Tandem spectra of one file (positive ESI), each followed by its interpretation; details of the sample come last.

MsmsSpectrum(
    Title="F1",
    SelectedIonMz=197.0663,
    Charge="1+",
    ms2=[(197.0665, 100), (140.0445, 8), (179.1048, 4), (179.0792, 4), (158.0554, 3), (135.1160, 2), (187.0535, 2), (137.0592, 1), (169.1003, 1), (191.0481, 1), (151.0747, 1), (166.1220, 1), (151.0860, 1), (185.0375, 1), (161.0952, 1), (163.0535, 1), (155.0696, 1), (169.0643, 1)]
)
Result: Likely formula C7H8N4O3 ([M+H]+, ion C7H9N4O3+). Eluted at 122 s.

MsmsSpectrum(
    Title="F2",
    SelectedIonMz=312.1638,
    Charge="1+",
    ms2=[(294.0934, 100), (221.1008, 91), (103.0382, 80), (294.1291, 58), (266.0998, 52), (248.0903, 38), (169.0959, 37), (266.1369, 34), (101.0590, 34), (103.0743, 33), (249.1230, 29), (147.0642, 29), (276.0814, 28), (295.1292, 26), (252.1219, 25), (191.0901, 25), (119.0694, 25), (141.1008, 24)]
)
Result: Ion formula probably C12H26NO8+. This scan alone may not settle the call. Eluted at 137 s.

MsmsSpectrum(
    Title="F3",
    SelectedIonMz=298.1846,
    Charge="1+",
    ms2=[(207.1214, 100, "C9H19O5+ loss of C3H9NO2"), (136.0608, 73), (133.0850, 73, "C6H13O3+"), (253.1269, 71, "C10H21O7+ loss of C2H7N"), (103.0381, 69, "C4H7O3+"), (121.0850, 37, "C5H13O3+"), (235.1161, 33, "C10H19O6+ loss of C2H9NO"), (131.0693, 33, "C6H11O3+"), (280.0786, 29), (280.1155, 25), (89.0589, 25, "C4H9O2+"), (280.1893, 20), (186.1112, 15, "C9H16NO3+"), (147.0642, 14, "C6H11O4+"), (262.1047, 12), (262.0697, 11), (234.1103, 10), (87.0431, 9, "C4H7O2+")]
)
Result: Likely formula C12H24O7 ([M+NH4]+, ion C12H28NO7+). (p = 0.79). Eluted at 132 s.
Possible structures for C12H24O7 [M+NH4]+ (probability): CCOC(=O)COCCOCCOCCOCCO, p=26%; not listed, p=74%

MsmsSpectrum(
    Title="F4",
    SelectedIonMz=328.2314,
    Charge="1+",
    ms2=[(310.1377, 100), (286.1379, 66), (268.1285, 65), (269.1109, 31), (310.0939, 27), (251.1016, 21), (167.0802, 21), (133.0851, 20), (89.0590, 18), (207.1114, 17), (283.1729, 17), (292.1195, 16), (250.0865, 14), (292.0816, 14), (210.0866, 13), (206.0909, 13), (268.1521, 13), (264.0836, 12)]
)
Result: Ion formula probably C14H34NO7+. This scan alone may not settle the call. Eluted at 138 s.

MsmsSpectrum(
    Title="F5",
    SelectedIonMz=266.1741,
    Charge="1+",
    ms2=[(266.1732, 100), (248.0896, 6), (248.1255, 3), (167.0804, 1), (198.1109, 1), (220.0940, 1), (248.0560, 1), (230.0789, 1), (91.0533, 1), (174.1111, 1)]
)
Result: Ion formula probably C15H24NO3+. This scan alone may not settle the call. Eluted at 124 s.

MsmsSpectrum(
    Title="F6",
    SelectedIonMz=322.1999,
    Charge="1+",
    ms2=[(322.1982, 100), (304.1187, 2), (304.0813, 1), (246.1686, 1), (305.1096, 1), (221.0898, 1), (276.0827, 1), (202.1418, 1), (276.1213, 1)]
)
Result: Ion formula probably C18H28NO4+. This scan alone may not settle the call. Eluted at 121 s.

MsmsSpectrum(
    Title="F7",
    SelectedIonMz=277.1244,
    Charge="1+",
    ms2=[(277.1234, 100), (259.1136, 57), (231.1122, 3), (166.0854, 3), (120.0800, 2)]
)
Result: Ranked ion formulas (unconfirmed): C10H20F3O5+ (54% of fragment height); C16H21O2S+ (54% of fragment height). Top candidate: [M+H]+ of C10H19F3O5. Precursor loses H2O to 259.1136. Eluted at 125 s.

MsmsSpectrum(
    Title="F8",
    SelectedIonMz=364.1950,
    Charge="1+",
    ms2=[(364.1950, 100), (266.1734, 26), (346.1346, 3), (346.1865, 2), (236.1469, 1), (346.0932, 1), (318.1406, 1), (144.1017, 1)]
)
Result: Ranked ion formulas (unconfirmed): C16H30NO8+ (43% of fragment height). Top candidate: [M+H]+ of C16H29NO8. Under C16H30NO8+: fragment formulas: 266.1734 C15H24NO3+, 236.1469 C10H22NO5+. Eluted at 125 s.

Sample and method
Source given for the study: environmental samples
Acquired on: LTQ Orbitrap Elite
This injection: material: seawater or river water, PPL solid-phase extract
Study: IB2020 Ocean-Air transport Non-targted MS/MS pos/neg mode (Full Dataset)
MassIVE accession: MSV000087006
